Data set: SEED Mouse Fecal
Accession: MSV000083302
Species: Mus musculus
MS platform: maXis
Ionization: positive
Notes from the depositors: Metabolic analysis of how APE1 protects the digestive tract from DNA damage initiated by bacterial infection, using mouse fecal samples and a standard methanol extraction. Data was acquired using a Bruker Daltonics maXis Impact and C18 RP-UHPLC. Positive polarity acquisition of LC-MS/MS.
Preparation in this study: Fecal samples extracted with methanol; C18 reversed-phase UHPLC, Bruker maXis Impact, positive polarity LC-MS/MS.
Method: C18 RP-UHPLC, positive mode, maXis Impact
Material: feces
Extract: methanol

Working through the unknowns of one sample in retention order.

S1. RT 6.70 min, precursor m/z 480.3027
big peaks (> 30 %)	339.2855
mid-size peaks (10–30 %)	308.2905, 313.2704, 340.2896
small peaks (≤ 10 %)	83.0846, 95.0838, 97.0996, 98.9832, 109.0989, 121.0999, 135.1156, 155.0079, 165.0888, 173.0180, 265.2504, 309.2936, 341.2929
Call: C23H47NO7P+; most likely C23H46NO7P as [M+H]+. No structure assigned. Class: Glycerophospholipids. A better scan would help confirm this. Estimated probability 0.91.
Fragment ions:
- m/z 98.9832 H4O4P+
- m/z 121.0999 C9H13+
- m/z 135.1156 C10H15+
- m/z 155.0079 C3H8O5P+
- m/z 265.2504 C18H33O+
- m/z 308.2905 C20H38NO+
- m/z 313.2704 C19H37O3+
- m/z 339.2855 C21H39O3+

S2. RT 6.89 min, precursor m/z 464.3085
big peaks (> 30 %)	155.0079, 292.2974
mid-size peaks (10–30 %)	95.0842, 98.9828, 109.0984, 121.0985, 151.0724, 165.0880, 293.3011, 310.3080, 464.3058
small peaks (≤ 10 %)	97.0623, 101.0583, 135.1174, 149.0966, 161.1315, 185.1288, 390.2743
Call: A weak lead: LPE O-18:2, C23H46NO6P, [M+H]+. Estimated probability 0.59.
Fragment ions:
- m/z 95.0842 C7H11+
- m/z 97.0623 C6H9O+
- m/z 98.9828 H4O4P+
- m/z 101.0583 C5H9O2+
- m/z 121.0985 C9H13+
- m/z 135.1174 C10H15+
- m/z 149.0966 C10H13O+
- m/z 155.0079 C3H8O5P+
- m/z 161.1315 C12H17+
- m/z 165.0880 C10H13O2+
- m/z 292.2974 C20H38N+
- m/z 310.3080 C20H40NO+
- m/z 390.2743 C20H41NO4P+
- m/z 464.3058 C23H47NO6P+ (precursor)

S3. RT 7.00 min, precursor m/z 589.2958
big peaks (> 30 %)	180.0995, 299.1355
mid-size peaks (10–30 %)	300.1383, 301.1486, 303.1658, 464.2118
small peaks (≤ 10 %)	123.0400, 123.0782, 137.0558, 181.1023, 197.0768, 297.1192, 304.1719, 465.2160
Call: C33H41N4O6+; most likely C33H40N4O6 as [M+H]+. No structure assigned. Class: Tetrapyrroles and derivatives. Estimated probability 0.81.
Fragment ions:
- m/z 197.0768 C5H13N2O6+
- m/z 301.1486 C12H21N4O5+
- m/z 464.2118 C26H30N3O5+
- m/z 465.2160 C30H29N2O3+
Structure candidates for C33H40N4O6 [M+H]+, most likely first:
- C=CC1=C(C)C(Cc2[nH]c(Cc3[nH]c(CC4NC(=O)C(C)=C4C=C)c(C)c3CCC(=O)O)c(CCC(=O)O)c2C)NC1=O: 0.22
- none of these: 0.78

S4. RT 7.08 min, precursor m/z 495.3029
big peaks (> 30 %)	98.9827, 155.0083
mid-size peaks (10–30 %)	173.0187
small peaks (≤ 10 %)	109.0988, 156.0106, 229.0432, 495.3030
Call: C24H48O8P+; most likely C24H47O8P as [M+H]+. No structure assigned. Class: Glycerophospholipids. Estimated probability 0.98.
Fragment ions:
- m/z 98.9827 H4O4P+
- m/z 109.0988 C8H13+
- m/z 155.0083 C3H8O5P+
- m/z 173.0187 C3H10O6P+
- m/z 229.0432 C6H14O7P+
- m/z 495.3030 C24H48O8P+ (precursor)

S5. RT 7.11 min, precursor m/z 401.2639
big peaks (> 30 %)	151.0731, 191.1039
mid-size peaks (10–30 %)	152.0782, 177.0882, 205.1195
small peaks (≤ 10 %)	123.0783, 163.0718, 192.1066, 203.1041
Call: Tentatively 11'-carboxy-gamma-tocotrienol, CC(=CCCC1(C)CCc2cc(O)c(C)c(C)c2O1)CCC=C(C)CCC(=O)O (C25H36O4, [M+H]+). Class: Prenol lipids. Estimated probability 0.57.
Fragment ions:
- m/z 123.0783 C8H11O+
- m/z 151.0731 C9H11O2+
- m/z 177.0882 C11H13O2+
- m/z 191.1039 C12H15O2+
- m/z 205.1195 C13H17O2+
Structure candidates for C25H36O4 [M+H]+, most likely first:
- 11'-carboxy-gamma-tocotrienol, CC(=CCCC1(C)CCc2cc(O)c(C)c(C)c2O1)CCC=C(C)CCC(=O)O: 0.57
- none of these: 0.43

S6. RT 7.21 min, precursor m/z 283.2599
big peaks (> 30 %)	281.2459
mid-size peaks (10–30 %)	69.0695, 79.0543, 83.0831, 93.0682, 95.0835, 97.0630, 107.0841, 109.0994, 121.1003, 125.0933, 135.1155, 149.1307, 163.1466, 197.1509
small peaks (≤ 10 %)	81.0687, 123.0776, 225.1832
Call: The ion is C18H35O2+. Estimated probability 1.00.
Fragment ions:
- m/z 69.0695 C5H9+
- m/z 79.0543 C6H7+
- m/z 81.0687 C6H9+
- m/z 93.0682 C7H9+
- m/z 95.0835 C7H11+
- m/z 97.0630 C6H9O+
- m/z 107.0841 C8H11+
- m/z 109.0994 C8H13+
- m/z 121.1003 C9H13+
- m/z 135.1155 C10H15+
- m/z 149.1307 C11H17+
- m/z 197.1509 C12H21O2+
- m/z 225.1832 C14H25O2+

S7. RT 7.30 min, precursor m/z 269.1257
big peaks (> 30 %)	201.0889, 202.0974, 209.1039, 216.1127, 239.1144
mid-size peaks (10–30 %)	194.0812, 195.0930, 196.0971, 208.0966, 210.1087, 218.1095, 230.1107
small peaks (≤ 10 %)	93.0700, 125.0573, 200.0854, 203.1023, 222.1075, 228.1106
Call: Ranked ion formulas (unconfirmed): C16H17N2O2+ 0.41. Precursor loses CH2O to 239.1144, C2H4O2 to 209.1039. Small ions: 93.0700 C7H9+.

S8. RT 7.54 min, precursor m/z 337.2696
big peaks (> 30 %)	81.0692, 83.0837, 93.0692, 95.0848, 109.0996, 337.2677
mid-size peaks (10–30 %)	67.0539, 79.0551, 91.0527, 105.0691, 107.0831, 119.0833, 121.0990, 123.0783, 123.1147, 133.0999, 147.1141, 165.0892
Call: A weak lead: MG 18:2, C21H38O4, [M+H-H2O]+. Estimated probability 0.56.
Fragment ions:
- m/z 67.0539 C5H7+
- m/z 79.0551 C6H7+
- m/z 81.0692 C6H9+
- m/z 83.0837 C6H11+
- m/z 91.0527 C7H7+
- m/z 93.0692 C7H9+
- m/z 95.0848 C7H11+
- m/z 105.0691 C8H9+
- m/z 107.0831 C8H11+
- m/z 109.0996 C8H13+
- m/z 119.0833 C9H11+
- m/z 121.0990 C9H13+
- m/z 123.0783 C8H11O+
- m/z 123.1147 C9H15+
- m/z 133.0999 C10H13+
- m/z 147.1141 C11H15+
- m/z 165.0892 C10H13O2+
- m/z 337.2677 C21H37O3+ (precursor)

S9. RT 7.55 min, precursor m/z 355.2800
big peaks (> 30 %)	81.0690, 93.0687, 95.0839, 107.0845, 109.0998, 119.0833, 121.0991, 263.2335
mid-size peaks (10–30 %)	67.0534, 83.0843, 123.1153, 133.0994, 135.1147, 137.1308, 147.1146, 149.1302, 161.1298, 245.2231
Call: C21H39O4+; most likely C21H38O4 as [M+H]+. No structure assigned. Estimated probability 0.95.
Fragment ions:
- m/z 67.0534 C5H7+
- m/z 81.0690 C6H9+
- m/z 83.0843 C6H11+
- m/z 93.0687 C7H9+
- m/z 95.0839 C7H11+
- m/z 107.0845 C8H11+
- m/z 109.0998 C8H13+
- m/z 119.0833 C9H11+
- m/z 121.0991 C9H13+
- m/z 123.1153 C9H15+
- m/z 133.0994 C10H13+
- m/z 135.1147 C10H15+
- m/z 137.1308 C10H17+
- m/z 147.1146 C11H15+
- m/z 149.1302 C11H17+
- m/z 161.1298 C12H17+
- m/z 245.2231 C18H29+
- m/z 263.2335 C18H31O+

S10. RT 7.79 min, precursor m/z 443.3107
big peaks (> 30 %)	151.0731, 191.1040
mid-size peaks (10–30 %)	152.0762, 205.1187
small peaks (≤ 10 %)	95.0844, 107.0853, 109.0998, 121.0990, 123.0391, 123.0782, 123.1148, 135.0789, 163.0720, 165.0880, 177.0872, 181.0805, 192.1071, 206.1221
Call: [M+H]+ of C28H42O4; a weak lead is CC(=CCCC1(C)CCc2c(C)c(O)cc(C)c2O1)CCC=C(C)CCCC(C)C(=O)O or something close to it. Class: Prenol lipids. Estimated probability 0.52.
Fragment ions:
- m/z 95.0844 C7H11+
- m/z 107.0853 C8H11+
- m/z 109.0998 C8H13+
- m/z 123.0782 C8H11O+
- m/z 151.0731 C9H11O2+
- m/z 191.1040 C12H15O2+
- m/z 205.1187 C13H17O2+
Structure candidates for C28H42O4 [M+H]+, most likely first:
- CC(=CCCC1(C)CCc2c(C)c(O)cc(C)c2O1)CCC=C(C)CCCC(C)C(=O)O: 0.08
- COc1cc(C)c2c(c1)CCC(C)(CCC=C(C)CCC=C(C)CCCC(C)C(=O)O)O2: 0.08
- CC(=CCCC1(C)CCc2cc(O)c(C)c(C)c2O1)CCC=C(C)CCCC(C)C(=O)O (in silico): 0.07
- COC(=O)C(C)CCCC(C)=CCCC(C)=CCCC1(C)CCc2cc(O)cc(C)c2O1: 0.04
- none of these: 0.73

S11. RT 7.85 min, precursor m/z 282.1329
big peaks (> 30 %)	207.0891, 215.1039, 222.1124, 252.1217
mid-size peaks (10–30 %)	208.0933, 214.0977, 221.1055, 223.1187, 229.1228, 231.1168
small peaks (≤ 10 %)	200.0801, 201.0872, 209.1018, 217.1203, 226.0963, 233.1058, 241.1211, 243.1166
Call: Ranked ion formulas (unconfirmed): C14H20NO5+ 0.75. If C14H20NO5+: main product ions: 252.1217 C13H18NO4+, 222.1124 C12H16NO3+. Precursor loses CH2O to 252.1217, C2H4O2 to 222.1124.

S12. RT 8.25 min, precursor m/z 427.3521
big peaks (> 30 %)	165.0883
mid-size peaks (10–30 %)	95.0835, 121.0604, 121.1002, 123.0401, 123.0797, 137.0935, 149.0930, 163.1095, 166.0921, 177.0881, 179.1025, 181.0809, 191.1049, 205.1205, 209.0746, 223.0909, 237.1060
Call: C29H47O2+; most likely C29H46O2 as [M+H]+. No structure assigned. A better scan would help confirm this. Estimated probability 0.72.
Fragment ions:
- m/z 95.0835 C7H11+
- m/z 121.1002 C9H13+
- m/z 123.0797 C8H11O+
- m/z 137.0935 C9H13O+
- m/z 163.1095 C11H15O+
- m/z 165.0883 C10H13O2+
- m/z 177.0881 C11H13O2+
- m/z 191.1049 C12H15O2+
- m/z 205.1205 C13H17O2+
Structure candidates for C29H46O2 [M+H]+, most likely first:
- CC(C)=CCCC(C)=CCCC(C)CCCC1(C)CCc2c(C)c(O)c(C)c(C)c2O1: 0.10
- Cc1c(C)c2c(c(C)c1O)CCC(C)(CCCC(C)CC=CC(C)C=CCC(C)C)O2: 0.03
- none of these: 0.87

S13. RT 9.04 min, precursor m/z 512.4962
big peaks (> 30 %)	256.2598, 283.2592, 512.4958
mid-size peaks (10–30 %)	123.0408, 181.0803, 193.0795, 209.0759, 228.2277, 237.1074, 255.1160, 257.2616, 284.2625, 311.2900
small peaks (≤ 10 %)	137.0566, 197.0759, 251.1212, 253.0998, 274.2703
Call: Best ion formula, uncertain: C32H66NO3+. Estimated probability 0.65.
Fragment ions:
- m/z 256.2598 C16H34NO+
- m/z 274.2703 C16H36NO2+
- m/z 283.2592 C18H35O2+
- m/z 311.2900 C20H39O2+
- m/z 512.4958 C32H66NO3+ (precursor)

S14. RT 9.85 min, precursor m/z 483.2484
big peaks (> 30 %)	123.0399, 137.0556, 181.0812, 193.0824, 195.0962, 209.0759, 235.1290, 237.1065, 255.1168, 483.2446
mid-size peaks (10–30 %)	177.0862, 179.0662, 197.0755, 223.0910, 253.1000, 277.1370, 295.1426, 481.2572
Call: Best ion formula, uncertain: C23H40NaO9+. A better scan would help confirm this. Estimated probability 0.67.
Fragment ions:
- m/z 123.0399 C5H8NaO2+
- m/z 137.0556 C6H10NaO2+
- m/z 177.0862 C9H14NaO2+
- m/z 179.0662 C8H12NaO3+
- m/z 181.0812 C8H14NaO3+
- m/z 193.0824 C9H14NaO3+
- m/z 195.0962 C9H16NaO3+
- m/z 197.0755 C8H14NaO4+
- m/z 209.0759 C9H14NaO4+
- m/z 223.0910 C10H16NaO4+
- m/z 237.1065 C11H18NaO4+
- m/z 277.1370 C14H22NaO4+

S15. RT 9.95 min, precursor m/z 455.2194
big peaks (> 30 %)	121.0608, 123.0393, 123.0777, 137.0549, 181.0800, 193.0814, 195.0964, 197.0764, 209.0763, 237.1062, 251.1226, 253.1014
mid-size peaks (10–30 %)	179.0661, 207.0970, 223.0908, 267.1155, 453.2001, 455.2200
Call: C21H36NaO9+; most likely C21H36O9 as [M+Na]+. No structure assigned. A better scan would help confirm this. Estimated probability 0.73.
Fragment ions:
- m/z 121.0608 C6H10NaO+
- m/z 123.0393 C5H8NaO2+
- m/z 123.0777 C6H12NaO+
- m/z 137.0549 C6H10NaO2+
- m/z 179.0661 C8H12NaO3+
- m/z 193.0814 C9H14NaO3+
- m/z 195.0964 C9H16NaO3+
- m/z 197.0764 C8H14NaO4+
- m/z 207.0970 C10H16NaO3+
- m/z 209.0763 C9H14NaO4+
- m/z 223.0908 C10H16NaO4+
- m/z 237.1062 C11H18NaO4+
- m/z 251.1226 C12H20NaO4+
- m/z 253.1014 C11H18NaO5+
- m/z 267.1155 C12H20NaO5+
- m/z 455.2200 C21H36NaO9+ (precursor)

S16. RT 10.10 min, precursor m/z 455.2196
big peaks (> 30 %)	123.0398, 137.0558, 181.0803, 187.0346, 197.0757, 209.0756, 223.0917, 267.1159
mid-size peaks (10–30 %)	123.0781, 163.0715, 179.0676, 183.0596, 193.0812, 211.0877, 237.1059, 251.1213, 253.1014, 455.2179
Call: C21H36NaO9+; most likely C21H36O9 as [M+Na]+. No structure assigned. Estimated probability 0.79.
Fragment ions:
- m/z 123.0398 C5H8NaO2+
- m/z 137.0558 C6H10NaO2+
- m/z 163.0715 C8H12NaO2+
- m/z 181.0803 C8H14NaO3+
- m/z 183.0596 C7H12NaO4+
- m/z 193.0812 C9H14NaO3+
- m/z 197.0757 C8H14NaO4+
- m/z 209.0756 C9H14NaO4+
- m/z 223.0917 C10H16NaO4+
- m/z 237.1059 C11H18NaO4+
- m/z 251.1213 C12H20NaO4+
- m/z 253.1014 C11H18NaO5+
- m/z 267.1159 C12H20NaO5+
- m/z 455.2179 C21H36NaO9+ (precursor)

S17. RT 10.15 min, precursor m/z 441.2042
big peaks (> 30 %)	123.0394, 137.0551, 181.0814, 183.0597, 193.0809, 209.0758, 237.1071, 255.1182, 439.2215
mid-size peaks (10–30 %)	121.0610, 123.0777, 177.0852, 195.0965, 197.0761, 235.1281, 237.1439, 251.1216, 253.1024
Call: C20H34NaO9+; most likely C20H34O9 as [M+Na]+. No structure assigned. A better scan would help confirm this. Estimated probability 0.70.
Fragment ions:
- m/z 121.0610 C6H10NaO+
- m/z 123.0394 C5H8NaO2+
- m/z 123.0777 C6H12NaO+
- m/z 137.0551 C6H10NaO2+
- m/z 181.0814 C8H14NaO3+
- m/z 183.0597 C7H12NaO4+
- m/z 193.0809 C9H14NaO3+
- m/z 195.0965 C9H16NaO3+
- m/z 197.0761 C8H14NaO4+
- m/z 209.0758 C9H14NaO4+
- m/z 235.1281 C12H20NaO3+
- m/z 237.1071 C11H18NaO4+
- m/z 237.1439 C12H22NaO3+
- m/z 251.1216 C12H20NaO4+
- m/z 253.1024 C11H18NaO5+

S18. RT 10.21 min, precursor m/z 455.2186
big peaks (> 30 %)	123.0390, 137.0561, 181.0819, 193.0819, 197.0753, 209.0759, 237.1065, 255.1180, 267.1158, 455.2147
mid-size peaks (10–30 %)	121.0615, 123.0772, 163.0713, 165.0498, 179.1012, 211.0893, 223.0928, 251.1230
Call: C21H36NaO9+; most likely C21H36O9 as [M+Na]+. No structure assigned. A better scan would help confirm this. Estimated probability 0.72.
Fragment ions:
- m/z 121.0615 C6H10NaO+
- m/z 123.0390 C5H8NaO2+
- m/z 123.0772 C6H12NaO+
- m/z 137.0561 C6H10NaO2+
- m/z 163.0713 C8H12NaO2+
- m/z 165.0498 C7H10NaO3+
- m/z 179.1012 C9H16NaO2+
- m/z 181.0819 C8H14NaO3+
- m/z 193.0819 C9H14NaO3+
- m/z 197.0753 C8H14NaO4+
- m/z 209.0759 C9H14NaO4+
- m/z 237.1065 C11H18NaO4+
- m/z 251.1230 C12H20NaO4+
- m/z 255.1180 C11H20NaO5+
- m/z 267.1158 C12H20NaO5+

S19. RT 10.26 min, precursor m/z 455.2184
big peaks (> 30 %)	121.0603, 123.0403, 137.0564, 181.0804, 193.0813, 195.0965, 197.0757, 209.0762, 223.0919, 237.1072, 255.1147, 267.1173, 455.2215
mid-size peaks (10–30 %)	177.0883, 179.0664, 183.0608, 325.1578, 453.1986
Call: Best ion formula, uncertain: C21H36NaO9+. A better scan would help confirm this. Estimated probability 0.67.
Fragment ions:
- m/z 121.0603 C6H10NaO+
- m/z 123.0403 C5H8NaO2+
- m/z 137.0564 C6H10NaO2+
- m/z 179.0664 C8H12NaO3+
- m/z 181.0804 C8H14NaO3+
- m/z 183.0608 C7H12NaO4+
- m/z 193.0813 C9H14NaO3+
- m/z 195.0965 C9H16NaO3+
- m/z 197.0757 C8H14NaO4+
- m/z 209.0762 C9H14NaO4+
- m/z 223.0919 C10H16NaO4+
- m/z 237.1072 C11H18NaO4+
- m/z 267.1173 C12H20NaO5+
- m/z 325.1578 C15H26NaO6+
- m/z 455.2215 C21H36NaO9+ (precursor)

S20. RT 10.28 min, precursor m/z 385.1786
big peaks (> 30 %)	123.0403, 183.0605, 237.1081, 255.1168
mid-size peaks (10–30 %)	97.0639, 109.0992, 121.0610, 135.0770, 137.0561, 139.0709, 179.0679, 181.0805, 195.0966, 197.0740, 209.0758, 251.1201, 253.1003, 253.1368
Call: Best ion formula, uncertain: C17H30NaO8+. Estimated probability 0.60.
Fragment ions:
- m/z 97.0639 C6H9O+
- m/z 121.0610 C6H10NaO+
- m/z 123.0403 C5H8NaO2+
- m/z 135.0770 C7H12NaO+
- m/z 137.0561 C6H10NaO2+
- m/z 139.0709 C6H12NaO2+
- m/z 181.0805 C8H14NaO3+
- m/z 183.0605 C7H12NaO4+
- m/z 195.0966 C9H16NaO3+
- m/z 209.0758 C9H14NaO4+
- m/z 237.1081 C11H18NaO4+
- m/z 253.1003 C11H18NaO5+
- m/z 253.1368 C12H22NaO4+
- m/z 255.1168 C11H20NaO5+

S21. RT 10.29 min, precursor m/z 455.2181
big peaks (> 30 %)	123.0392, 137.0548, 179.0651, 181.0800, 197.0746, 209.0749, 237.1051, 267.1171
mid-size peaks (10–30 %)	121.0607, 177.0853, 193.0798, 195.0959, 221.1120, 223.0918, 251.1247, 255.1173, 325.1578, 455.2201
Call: Best ion formula, uncertain: C21H36NaO9+. A better scan would help confirm this. Estimated probability 0.77.
Fragment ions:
- m/z 121.0607 C6H10NaO+
- m/z 123.0392 C5H8NaO2+
- m/z 137.0548 C6H10NaO2+
- m/z 179.0651 C8H12NaO3+
- m/z 195.0959 C9H16NaO3+
- m/z 209.0749 C9H14NaO4+
- m/z 221.1120 C11H18NaO3+
- m/z 223.0918 C10H16NaO4+
- m/z 255.1173 C11H20NaO5+
- m/z 267.1171 C12H20NaO5+
- m/z 325.1578 C15H26NaO6+
- m/z 455.2201 C21H36NaO9+ (precursor)

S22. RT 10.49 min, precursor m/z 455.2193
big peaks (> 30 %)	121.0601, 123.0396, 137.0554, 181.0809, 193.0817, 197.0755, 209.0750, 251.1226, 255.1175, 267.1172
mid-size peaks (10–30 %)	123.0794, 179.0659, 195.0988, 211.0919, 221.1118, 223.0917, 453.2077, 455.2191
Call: Best ion formula, uncertain: C21H36NaO9+. A better scan would help confirm this. Estimated probability 0.80.
Fragment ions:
- m/z 121.0601 C6H10NaO+
- m/z 123.0396 C5H8NaO2+
- m/z 123.0794 C8H11O+
- m/z 137.0554 C6H10NaO2+
- m/z 179.0659 C8H12NaO3+
- m/z 181.0809 C8H14NaO3+
- m/z 193.0817 C9H14NaO3+
- m/z 197.0755 C8H14NaO4+
- m/z 209.0750 C9H14NaO4+
- m/z 211.0919 C9H16NaO4+
- m/z 221.1118 C11H18NaO3+
- m/z 223.0917 C10H16NaO4+
- m/z 251.1226 C12H20NaO4+
- m/z 255.1175 C11H20NaO5+
- m/z 267.1172 C12H20NaO5+
- m/z 455.2191 C21H36NaO9+ (precursor)

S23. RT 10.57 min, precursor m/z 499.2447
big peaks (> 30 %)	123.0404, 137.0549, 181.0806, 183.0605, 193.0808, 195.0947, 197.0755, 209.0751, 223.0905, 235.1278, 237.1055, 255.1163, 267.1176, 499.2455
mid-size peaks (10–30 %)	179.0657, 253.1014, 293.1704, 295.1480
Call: Best ion formula, uncertain: C23H40NaO10+. A better scan would help confirm this. Estimated probability 0.72.
Fragment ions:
- m/z 123.0404 C5H8NaO2+
- m/z 137.0549 C6H10NaO2+
- m/z 179.0657 C8H12NaO3+
- m/z 181.0806 C8H14NaO3+
- m/z 183.0605 C7H12NaO4+
- m/z 193.0808 C9H14NaO3+
- m/z 197.0755 C8H14NaO4+
- m/z 209.0751 C9H14NaO4+
- m/z 223.0905 C10H16NaO4+
- m/z 235.1278 C12H20NaO3+
- m/z 237.1055 C11H18NaO4+
- m/z 295.1480 C14H24NaO5+

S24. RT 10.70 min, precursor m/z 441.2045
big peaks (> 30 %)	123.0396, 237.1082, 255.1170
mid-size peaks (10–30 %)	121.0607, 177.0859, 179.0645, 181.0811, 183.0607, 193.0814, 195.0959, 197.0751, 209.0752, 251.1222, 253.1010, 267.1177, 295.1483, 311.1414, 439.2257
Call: C20H34NaO9+; most likely C20H34O9 as [M+Na]+. No structure assigned. A better scan would help confirm this. Estimated probability 0.70.
Fragment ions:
- m/z 121.0607 C6H10NaO+
- m/z 123.0396 C5H8NaO2+
- m/z 177.0859 C9H14NaO2+
- m/z 181.0811 C8H14NaO3+
- m/z 183.0607 C7H12NaO4+
- m/z 193.0814 C9H14NaO3+
- m/z 195.0959 C9H16NaO3+
- m/z 197.0751 C8H14NaO4+
- m/z 209.0752 C9H14NaO4+
- m/z 251.1222 C12H20NaO4+
- m/z 253.1010 C11H18NaO5+
- m/z 255.1170 C11H20NaO5+
- m/z 267.1177 C12H20NaO5+
- m/z 295.1483 C14H24NaO5+
- m/z 311.1414 C14H24NaO6+

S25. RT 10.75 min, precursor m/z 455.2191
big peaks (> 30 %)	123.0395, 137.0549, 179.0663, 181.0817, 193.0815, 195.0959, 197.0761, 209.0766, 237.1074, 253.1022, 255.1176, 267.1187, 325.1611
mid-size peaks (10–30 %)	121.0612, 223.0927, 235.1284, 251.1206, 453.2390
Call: C21H36NaO9+; most likely C21H36O9 as [M+Na]+. No structure assigned. A better scan would help confirm this. Estimated probability 0.73.
Fragment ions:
- m/z 121.0612 C6H10NaO+
- m/z 123.0395 C5H8NaO2+
- m/z 137.0549 C6H10NaO2+
- m/z 179.0663 C8H12NaO3+
- m/z 181.0817 C8H14NaO3+
- m/z 193.0815 C9H14NaO3+
- m/z 195.0959 C9H16NaO3+
- m/z 197.0761 C8H14NaO4+
- m/z 209.0766 C9H14NaO4+
- m/z 235.1284 C12H20NaO3+
- m/z 237.1074 C11H18NaO4+
- m/z 253.1022 C11H18NaO5+
- m/z 255.1176 C11H20NaO5+
